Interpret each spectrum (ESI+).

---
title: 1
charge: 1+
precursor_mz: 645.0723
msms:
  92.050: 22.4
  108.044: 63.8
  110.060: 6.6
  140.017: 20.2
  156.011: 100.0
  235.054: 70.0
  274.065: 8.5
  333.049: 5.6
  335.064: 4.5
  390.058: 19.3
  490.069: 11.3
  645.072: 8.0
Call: Fragments with one fitting formula: 110.060 C6H8NO+, 92.050 C6H6N+. Retention 354 s.

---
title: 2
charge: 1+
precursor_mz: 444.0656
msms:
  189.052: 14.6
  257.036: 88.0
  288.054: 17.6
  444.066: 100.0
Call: Ion C18H19N3NaO5S2+, likely [M+Na]+ of C18H19N3O5S2; structure open. Another ion of the same compound would help confirm this. Retention 363 s.
Annotated peaks: 444.066: precursor | 288.054: C12H13N2NaO3S+•

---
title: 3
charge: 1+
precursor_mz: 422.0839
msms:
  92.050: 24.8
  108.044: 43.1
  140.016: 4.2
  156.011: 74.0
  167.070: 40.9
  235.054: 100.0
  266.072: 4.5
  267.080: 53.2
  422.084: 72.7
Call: Ion C18H20N3O5S2+, likely [M+H]+ of C18H19N3O5S2; structure open. Retention 363 s.
Annotated peaks: 422.084: precursor | 267.080: C12H15N2O3S+ | 235.054: C11H11N2O2S+ | 167.070: C9H11O3+ | 156.011: C6H6NO2S+ | 140.016: C6H6NOS+ | 108.044: C6H6NO+ | 92.050: C6H6N+

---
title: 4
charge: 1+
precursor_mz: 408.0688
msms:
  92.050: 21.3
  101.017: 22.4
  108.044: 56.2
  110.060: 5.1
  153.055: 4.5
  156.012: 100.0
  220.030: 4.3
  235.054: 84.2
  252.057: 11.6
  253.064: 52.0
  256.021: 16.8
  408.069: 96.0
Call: Best ion formula, uncertain: C17H18N3O5S2+. Retention 283 s.
Annotated peaks: 408.069: precursor | 256.021: C9H10N3O2S2+ | 253.064: C11H13N2O3S+ | 252.057: C11H12N2O3S+• | 235.054: C11H11N2O2S+ | 156.012: C6H6NO2S+ | 153.055: C8H9O3+ | 110.060: C6H8NO+ | 108.044: C6H6NO+ | 101.017: C3H5N2S+ | 92.050: C6H6N+

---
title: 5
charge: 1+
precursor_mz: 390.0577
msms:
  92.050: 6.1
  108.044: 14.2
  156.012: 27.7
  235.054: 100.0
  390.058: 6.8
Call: Ion C17H16N3O4S2+, likely [M+H]+ of C17H15N3O4S2; structure open. Retention 363 s.
Annotated peaks: 390.058: precursor | 235.054: C11H11N2O2S+ | 156.012: C6H6NO2S+ | 108.044: C6H6NO+ | 92.050: C6H6N+

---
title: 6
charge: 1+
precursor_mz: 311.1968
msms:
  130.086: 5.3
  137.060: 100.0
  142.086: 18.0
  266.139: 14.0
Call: Ion C16H27N2O4+, likely [M+NH4]+ of C16H23NO4; structure open. Retention 268 s.
Annotated peaks: 266.139: C14H20NO4+ (loss of C2H7N) | 142.086: C7H12NO2+ | 137.060: C8H9O2+ | 130.086: C6H12NO2+

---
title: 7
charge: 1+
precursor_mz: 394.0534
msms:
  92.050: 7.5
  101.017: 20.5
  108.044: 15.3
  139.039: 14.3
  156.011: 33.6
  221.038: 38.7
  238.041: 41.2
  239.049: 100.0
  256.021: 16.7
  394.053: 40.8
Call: Candidate ion formulas, none certain: C16H16N3O5S2+ 0.75. If right, neutral C16H15N3O5S2, [M+H]+. Under C16H16N3O5S2+: peaks explained: 256.021 C9H10N3O2S2+, 239.049 C10H11N2O3S+, 221.038 C10H9N2O2S+, 156.011 C6H6NO2S+, 139.039 C7H7O3+, 108.044 C6H6NO+, 101.017 C3H5N2S+, 92.050 C6H6N+. Retention 310 s.

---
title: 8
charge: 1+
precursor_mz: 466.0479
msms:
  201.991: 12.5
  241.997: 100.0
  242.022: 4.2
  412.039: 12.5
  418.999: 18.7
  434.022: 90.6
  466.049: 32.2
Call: Losses from the precursor: CH4O to 434.022. Candidate ion formulas, none certain: C16H20NO11S2+ 0.24; C19H17ClN3O7S+ 0.09. Retention 363 s.

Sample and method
MS platform: Q Exactive
Preparation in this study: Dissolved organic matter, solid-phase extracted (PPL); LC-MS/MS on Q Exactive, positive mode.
Run type: pooled QC
Method: Q Exactive, positive mode, MS2
Project: DOM Interlab-LCMS Lab1
Keywords: DOM, Interlab compariso
